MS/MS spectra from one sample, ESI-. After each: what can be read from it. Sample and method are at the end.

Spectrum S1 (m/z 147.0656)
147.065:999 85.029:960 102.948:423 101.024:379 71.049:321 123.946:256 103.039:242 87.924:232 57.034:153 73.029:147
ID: Best ion formula, uncertain: C6H11O4-. Elutes at 1.2 min. Energy setting: 57.
Fragment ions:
  57.034 C3H5O- (loss of C3H6O3)
  71.049 C4H7O- (loss of C2H4O3)
  73.029 C3H5O2- (loss of C3H6O2)
  85.029 C4H5O2- (loss of C2H6O2)
  101.024 C4H5O3- (loss of C2H6O)
  103.039 C4H7O3- (loss of C2H4O)
  147.065 precursor

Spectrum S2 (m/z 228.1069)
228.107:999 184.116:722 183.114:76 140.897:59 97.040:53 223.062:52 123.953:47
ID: Ion formula C10H15N2O4-; adduct and structure open. The selected precursor is its M+1 isotope peak. Elutes at 1.2 min. Energy setting: 57.

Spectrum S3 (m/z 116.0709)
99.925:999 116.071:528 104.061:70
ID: Ion formula C5H10NO2-; adduct and structure open. This scan alone may not settle the call. The spectrum may be mixed. Elutes at 1.3 min. Energy setting: 57.

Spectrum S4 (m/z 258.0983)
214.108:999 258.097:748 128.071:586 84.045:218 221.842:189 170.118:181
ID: Best ion formula, uncertain: C11H16NO6-. Elutes at 1.3 min. Energy setting: 57.
Chance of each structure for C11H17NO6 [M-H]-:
  2-(oxane-2-carbonylamino)pentanedioic acid, O=C(O)CCC(NC(=O)C1CCCCO1)C(=O)O: 0.05
  O=C(O)CCC(C(=O)O)N1CCCCC1C(=O)O (in silico): 0.04
  2-[(2-methyloxolane-2-carbonyl)amino]pentanedioic acid, CC1(C(=O)NC(CCC(=O)O)C(=O)O)CCCO1: 0.04
  something else: 0.87
Fragment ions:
  84.045 C4H6NO-
  128.071 C6H10NO2-
  170.118 C9H16NO2- (loss of C2O4)
  214.108 C10H16NO4- (loss of CO2)
  258.097 precursor

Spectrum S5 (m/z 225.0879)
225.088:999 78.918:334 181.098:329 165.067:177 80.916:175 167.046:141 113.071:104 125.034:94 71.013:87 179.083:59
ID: Ion formula C10H13N2O4-; adduct and structure open. Elutes at 1.3 min. Energy setting: 57.
Fragment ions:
  71.013 C3H3O2-
  113.071 C5H9N2O-
  125.034 C5H5N2O2-
  165.067 C8H9N2O2- (loss of C2H4O2)
  167.046 C7H7N2O3- (loss of C3H6O)
  181.098 C9H13N2O2- (loss of CO2)
  225.088 precursor

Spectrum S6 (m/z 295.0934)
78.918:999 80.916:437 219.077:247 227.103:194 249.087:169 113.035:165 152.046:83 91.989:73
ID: Best ion formula, uncertain: C13H15N2O6-. Elutes at 1.3 min. Energy setting: 57.

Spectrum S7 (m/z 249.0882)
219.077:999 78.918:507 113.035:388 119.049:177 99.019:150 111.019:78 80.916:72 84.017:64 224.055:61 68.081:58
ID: Likely Cyclo-(D-seryl-tyrosyl), O=C1NC(Cc2ccc(O)cc2)C(=O)NC1CO or a close isomer (C12H14N2O4, [M-H]-). Elutes at 1.3 min. Energy setting: 57.
Chance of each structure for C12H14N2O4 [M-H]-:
  Cyclo-(D-seryl-tyrosyl), O=C1NC(Cc2ccc(O)cc2)C(=O)NC1CO: 0.74
  something else: 0.26
Fragment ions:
  99.019 C3H3N2O2-
  111.019 C4H3N2O2-
  113.035 C4H5N2O2-
  119.049 C8H7O-
  219.077 C11H11N2O3- (loss of CH2O)

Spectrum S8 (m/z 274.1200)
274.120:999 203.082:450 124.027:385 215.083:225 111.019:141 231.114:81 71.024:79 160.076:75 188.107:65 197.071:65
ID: Likely Cyclo(S-Phe-S-Gln), NC(=O)CCC1NC(=O)C(Cc2ccccc2)NC1=O or a close isomer (C14H17N3O3, [M-H]-). Elutes at 1.3 min. Energy setting: 57.
Chance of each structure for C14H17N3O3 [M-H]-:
  Cyclo(S-Phe-S-Gln), NC(=O)CCC1NC(=O)C(Cc2ccccc2)NC1=O: 0.71
  something else: 0.29
Fragment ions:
  71.024 C2H3N2O-
  111.019 C4H3N2O2-
  160.076 C10H10NO-
  188.107 C12H14NO- (loss of C2H2N2O2)
  197.071 C12H9N2O- (loss of C2H7NO2)
  203.082 C11H11N2O2- (loss of C3H5NO)
  215.083 C12H11N2O2- (loss of C2H5NO)
  231.114 C13H15N2O2- (loss of HNCO)
  274.120 precursor

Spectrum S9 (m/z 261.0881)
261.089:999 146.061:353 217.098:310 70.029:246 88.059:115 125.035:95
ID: C13H13N2O4-; most likely C13H14N2O4 as [M-H]-. No structure assigned. Class: Carboxylic acids and derivatives. Elutes at 1.3 min. Energy setting: 57.
Chance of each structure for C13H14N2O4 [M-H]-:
  O=C(O)CC1NC(=O)C(Cc2ccccc2)NC1=O: 0.44
  6-amino-3-benzyl-1,4-oxazocane-2,5,8-trione, NC1CC(=O)OC(=O)C(Cc2ccccc2)NC1=O: 0.04
  something else: 0.52
Fragment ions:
  70.029 C3H4NO-
  125.035 C5H5N2O2-
  146.061 C9H8NO-
  217.098 C12H13N2O2- (loss of CO2)
  261.089 precursor

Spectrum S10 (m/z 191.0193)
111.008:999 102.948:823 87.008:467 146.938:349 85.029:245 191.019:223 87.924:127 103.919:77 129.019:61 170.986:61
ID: [M-H]- of C6H8O7, probably Citric acid, O=C(O)CC(O)(CC(=O)O)C(=O)O. Class: Carboxylic acids and derivatives. Elutes at 1.3 min. Energy setting: 57.
Chance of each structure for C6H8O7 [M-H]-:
  Citric acid, O=C(O)CC(O)(CC(=O)O)C(=O)O: 0.88
  something else: 0.12
Fragment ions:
  85.029 C4H5O2-
  87.008 C3H3O3-
  111.008 C5H3O3- (loss of CH4O4)
  129.019 C5H5O4- (loss of CH2O3)
  191.019 precursor

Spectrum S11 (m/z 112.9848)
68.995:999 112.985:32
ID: [M-H]- of C2HF3O2, probably Trifluoroacetic acid, O=C(O)C(F)(F)F. This scan alone may not settle the call. Elutes at 1.3 min. Energy setting: 57.
Chance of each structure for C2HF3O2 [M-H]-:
  Trifluoroacetic acid, O=C(O)C(F)(F)F: 0.77
  something else: 0.23
Fragment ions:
  68.995 CF3- (loss of CO2)
  112.985 precursor

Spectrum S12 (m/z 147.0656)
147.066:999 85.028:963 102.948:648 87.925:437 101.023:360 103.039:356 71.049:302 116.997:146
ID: Best ion formula, uncertain: C6H11O4-. Elutes at 1.3 min. Energy setting: 57.
Fragment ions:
  71.049 C4H7O- (loss of C2H4O3)
  85.028 C4H5O2- (loss of C2H6O2)
  101.023 C4H5O3- (loss of C2H6O)
  103.039 C4H7O3- (loss of C2H4O)
  147.066 precursor

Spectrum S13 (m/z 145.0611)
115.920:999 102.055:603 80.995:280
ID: Ion formula C5H9N2O3-; adduct and structure open. This scan alone may not settle the call. Much of the strong signal is not assigned to this ion. The spectrum may be mixed. Elutes at 1.3 min. Energy setting: 57.

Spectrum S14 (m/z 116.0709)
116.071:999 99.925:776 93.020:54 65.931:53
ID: Best ion formula, uncertain: C5H10NO2-. Elutes at 1.3 min. Energy setting: 57.

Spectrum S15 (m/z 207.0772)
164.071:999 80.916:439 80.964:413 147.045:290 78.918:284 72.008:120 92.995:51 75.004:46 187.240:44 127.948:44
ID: [M-H]- of C10H12N2O3, probably N-carbamoylphenylalanine, NC(=O)NC(Cc1ccccc1)C(=O)O. Elutes at 1.3 min. Energy setting: 57.
Chance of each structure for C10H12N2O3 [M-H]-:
  N-carbamoylphenylalanine, NC(=O)NC(Cc1ccccc1)C(=O)O: 0.77
  something else: 0.23
Fragment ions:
  72.008 C2H2NO2-
  147.045 C9H7O2- from *C(Cc1ccccc1)C(=O)O
  164.071 C9H10NO2- (loss of HNCO)

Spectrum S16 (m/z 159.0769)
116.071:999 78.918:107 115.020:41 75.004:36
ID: C6H11N2O3-; most likely C6H12N2O3 as [M-H]-. No structure assigned. Elutes at 1.3 min. Energy setting: 57.
Chance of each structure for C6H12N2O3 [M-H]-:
  N-carbamoyl-valine, CC(C)C(NC(N)=O)C(=O)O: 0.16
  5-(carbamoylamino)pentanoic acid, NC(=O)NCCCCC(=O)O: 0.03
  4-(carbamoylamino)-2-methylbutanoic acid, CC(CCNC(N)=O)C(=O)O: 0.03
  something else: 0.78
Fragment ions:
  116.071 C5H10NO2- (loss of HNCO)

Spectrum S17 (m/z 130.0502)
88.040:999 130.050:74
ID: C5H8NO3-; most likely C5H9NO3 as [M-H]-. No structure assigned. Elutes at 1.3 min. Energy setting: 57.
Chance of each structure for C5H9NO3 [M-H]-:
  N-acetylalanine, CC(=O)NC(C)C(=O)O: 0.41
  2-(1-hydroxyethenylamino)propanoic acid, C=C(O)NC(C)C(=O)O: 0.21
  N-Acetyl-beta-alanine, CC(=O)NCCC(=O)O: 0.13
  something else: 0.25
Fragment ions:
  88.040 C3H6NO2- (loss of C2H2O)
  130.050 precursor

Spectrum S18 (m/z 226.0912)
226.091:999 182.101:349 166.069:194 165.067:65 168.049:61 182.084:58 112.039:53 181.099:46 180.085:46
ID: Best ion formula, uncertain: C10H13N2O4-. The selected precursor is its M+1 isotope peak. Elutes at 1.4 min. Energy setting: 57.

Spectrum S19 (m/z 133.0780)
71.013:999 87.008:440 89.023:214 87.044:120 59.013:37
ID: No confident formula. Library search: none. The spectrum may be mixed. Elutes at 1.4 min. Energy setting: 57.

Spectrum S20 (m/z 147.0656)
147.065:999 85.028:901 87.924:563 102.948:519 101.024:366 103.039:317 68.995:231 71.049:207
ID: Best ion formula, uncertain: C6H11O4-. Elutes at 1.4 min. Energy setting: 57.
Fragment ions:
  71.049 C4H7O- (loss of C2H4O3)
  85.028 C4H5O2- (loss of C2H6O2)
  101.024 C4H5O3- (loss of C2H6O)
  103.039 C4H7O3- (loss of C2H4O)
  147.065 precursor

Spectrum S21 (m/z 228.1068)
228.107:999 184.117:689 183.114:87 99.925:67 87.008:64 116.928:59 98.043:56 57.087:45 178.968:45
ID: Ion formula C10H15N2O4-; adduct and structure open. The selected precursor is its M+1 isotope peak. Elutes at 1.4 min. Energy setting: 57.

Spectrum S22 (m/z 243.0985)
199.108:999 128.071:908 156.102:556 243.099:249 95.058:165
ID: Best ion formula, uncertain: C10H15N2O5-. Elutes at 1.4 min. Energy setting: 57.
Fragment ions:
  128.071 C6H10NO2-
  156.102 C8H14NO2- (loss of C2HNO3)
  199.108 C9H15N2O3- (loss of CO2)
  243.099 precursor

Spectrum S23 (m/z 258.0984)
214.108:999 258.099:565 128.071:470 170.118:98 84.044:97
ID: Best ion formula, uncertain: C11H16NO6-. Elutes at 1.4 min. Energy setting: 57.
Chance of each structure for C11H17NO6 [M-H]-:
  2-(oxane-2-carbonylamino)pentanedioic acid, O=C(O)CCC(NC(=O)C1CCCCO1)C(=O)O: 0.05
  O=C(O)CCC(C(=O)O)N1CCCCC1C(=O)O (in silico): 0.04
  2-[(2-methyloxolane-2-carbonyl)amino]pentanedioic acid, CC1(C(=O)NC(CCC(=O)O)C(=O)O)CCCO1: 0.04
  something else: 0.87
Fragment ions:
  84.044 C4H6NO-
  128.071 C6H10NO2-
  170.118 C9H16NO2- (loss of C2O4)
  214.108 C10H16NO4- (loss of CO2)
  258.099 precursor

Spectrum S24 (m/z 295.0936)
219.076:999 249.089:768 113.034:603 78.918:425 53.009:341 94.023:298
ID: Best ion formula, uncertain: C13H15N2O6-. Elutes at 1.4 min. Energy setting: 57.
Fragment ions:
  113.034 C4H5N2O2-
  219.076 C11H11N2O3- (loss of C2H4O3)
  249.089 C12H13N2O4- (loss of CH2O2)

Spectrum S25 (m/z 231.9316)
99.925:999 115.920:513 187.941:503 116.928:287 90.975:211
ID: Likely inorganic or metal-containing ion. Elutes at 1.4 min. Energy setting: 57.

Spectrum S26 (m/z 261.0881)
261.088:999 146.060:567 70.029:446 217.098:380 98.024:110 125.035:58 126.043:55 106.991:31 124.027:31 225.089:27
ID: Tentatively O=C(O)CC1NC(=O)C(Cc2ccccc2)NC1=O or a related isomer (C13H14N2O4, [M-H]-). Class: Carboxylic acids and derivatives. Elutes at 1.4 min. Energy setting: 57.
Chance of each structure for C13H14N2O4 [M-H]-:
  O=C(O)CC1NC(=O)C(Cc2ccccc2)NC1=O: 0.67
  6-amino-3-benzyl-1,4-oxazocane-2,5,8-trione, NC1CC(=O)OC(=O)C(Cc2ccccc2)NC1=O: 0.05
  something else: 0.28
Fragment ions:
  70.029 C3H4NO-
  98.024 C4H4NO2-
  125.035 C5H5N2O2-
  146.060 C9H8NO-
  217.098 C12H13N2O2- (loss of CO2)
  261.088 precursor

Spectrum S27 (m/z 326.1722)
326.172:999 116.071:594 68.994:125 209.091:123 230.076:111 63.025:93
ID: Ion formula C15H24N3O5-; adduct and structure open. This scan alone may not settle the call. Elutes at 1.4 min. Energy setting: 57.
Fragment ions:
  63.025 C5H3-
  116.071 C5H10NO2-
  209.091 C10H13N2O3-
  230.076 C8H12N3O5- (loss of C7H12)
  326.172 precursor

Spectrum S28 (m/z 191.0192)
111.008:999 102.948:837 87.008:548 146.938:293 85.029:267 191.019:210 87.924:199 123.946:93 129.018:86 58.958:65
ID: [M-H]- of C6H8O7, probably Citric acid, O=C(O)CC(O)(CC(=O)O)C(=O)O. Elutes at 1.4 min. Energy setting: 57.
Chance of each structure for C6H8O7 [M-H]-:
  Citric acid, O=C(O)CC(O)(CC(=O)O)C(=O)O: 0.88
  something else: 0.12
Fragment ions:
  85.029 C4H5O2-
  87.008 C3H3O3-
  111.008 C5H3O3- (loss of CH4O4)
  129.018 C5H5O4- (loss of CH2O3)
  191.019 precursor

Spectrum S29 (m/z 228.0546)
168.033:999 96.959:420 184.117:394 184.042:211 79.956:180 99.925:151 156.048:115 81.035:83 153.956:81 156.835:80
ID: C6H14NO6S-; most likely C4H11NO4S as [M+CH3COO]-. No structure assigned. The spectrum may be mixed. Elutes at 1.4 min. Energy setting: 57.
Chance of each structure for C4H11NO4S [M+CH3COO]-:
  [2-(dimethylamino)ethoxy]sulfonic acid, CN(C)CCOS(=O)(=O)O: 0.10
  (2-amino-2-methylpropyl) hydrogen sulfate, CC(C)(N)COS(=O)(=O)O: 0.04
  2-(ethylamino)ethyl hydrogen sulfate, CCNCCOS(=O)(=O)O: 0.03
  something else: 0.83
Fragment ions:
  81.035 C5H5O-
  96.959 HO4S-
  168.033 C4H10NO4S- (loss of C2H4O2)

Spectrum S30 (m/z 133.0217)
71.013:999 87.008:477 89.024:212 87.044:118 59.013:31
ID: No confident formula. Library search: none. The spectrum may be mixed. Elutes at 1.5 min. Energy setting: 57.

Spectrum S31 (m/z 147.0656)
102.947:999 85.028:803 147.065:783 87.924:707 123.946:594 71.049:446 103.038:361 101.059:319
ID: Ion formula C6H11O4-; adduct and structure open. Elutes at 1.5 min. Energy setting: 57.

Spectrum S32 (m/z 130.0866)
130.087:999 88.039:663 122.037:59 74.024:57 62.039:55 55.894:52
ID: C6H12NO2-; most likely C6H13NO2 as [M-H]-. No structure assigned. Elutes at 1.5 min. Energy setting: 57.
Fragment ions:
  74.024 C2H4NO2- (loss of C4H8)
  88.039 C3H6NO2- (loss of C3H6)
  130.087 precursor

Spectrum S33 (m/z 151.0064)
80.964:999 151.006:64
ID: [M-H]- of C4H8O4S; best candidate, uncertain: 3-oxobutane-1-sulfonic acid, CC(=O)CCS(=O)(=O)O. Elutes at 1.5 min. Energy setting: 57.
Chance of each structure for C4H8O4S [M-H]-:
  3-oxobutane-1-sulfonic acid, CC(=O)CCS(=O)(=O)O: 0.68
  something else: 0.32
Fragment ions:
  80.964 HO3S- (loss of C4H6O)
  151.006 precursor

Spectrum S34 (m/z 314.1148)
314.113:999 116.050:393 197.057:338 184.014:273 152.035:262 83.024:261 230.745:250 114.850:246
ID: Tentatively PyroGlu-Trp, O=C1CCC(C(=O)NC(Cc2c[nH]c3ccccc23)C(=O)O)N1 or a related isomer (C16H17N3O4, [M-H]-). This scan alone may not settle the call. Elutes at 1.5 min. Energy setting: 57.
Chance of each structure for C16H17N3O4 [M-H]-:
  PyroGlu-Trp, O=C1CCC(C(=O)NC(Cc2c[nH]c3ccccc23)C(=O)O)N1: 0.50
  NC1CCC(=O)N(C(Cc2c[nH]c3ccccc23)C(=O)O)C1=O: 0.05
  something else: 0.45
Fragment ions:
  83.024 C3H3N2O-
  116.050 C8H6N-
  152.035 C7H6NO3-
  197.057 C8H9N2O4-
  314.113 precursor

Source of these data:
Instrument: Thermo Q Exactive HF hybrid Orbitrap
Study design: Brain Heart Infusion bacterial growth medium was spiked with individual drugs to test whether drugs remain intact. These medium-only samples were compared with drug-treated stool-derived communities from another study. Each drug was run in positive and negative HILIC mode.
Sample: treatment: Lofexidinehydrochloride; material: bacterial growth medium; run type: medium control; dose: 20 µM; medium: Brain Heart Infusion
Study: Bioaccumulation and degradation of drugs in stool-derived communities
